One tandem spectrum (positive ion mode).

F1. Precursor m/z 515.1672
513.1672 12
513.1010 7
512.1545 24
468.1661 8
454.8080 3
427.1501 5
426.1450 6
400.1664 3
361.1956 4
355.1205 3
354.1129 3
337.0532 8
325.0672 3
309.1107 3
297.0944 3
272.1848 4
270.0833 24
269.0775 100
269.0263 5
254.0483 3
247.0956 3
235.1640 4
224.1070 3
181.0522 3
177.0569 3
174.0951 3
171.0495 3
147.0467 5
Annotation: Best ion formula, uncertain: C28H28NaO8+. Confidence 0.61. Elutes at 3.0 min.
Peak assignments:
m/z 427.1501 C25H24NaO5+ (loss of C3H4O3)
m/z 269.0775 C14H14NaO4+
m/z 269.0263 C9H10NaO8+

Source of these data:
Sample origin: Citrus sinensis
MS platform: maXis 4G
Preparation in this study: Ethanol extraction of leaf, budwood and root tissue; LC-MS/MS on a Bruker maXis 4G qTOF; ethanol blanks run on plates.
Run details: setting: orchard grove; disease rating: 1; strain: Parson Brown scion; extract: ethanol; material: Budwood; health: Non-Survivor; genotype: rootstock Sour Orange
Study: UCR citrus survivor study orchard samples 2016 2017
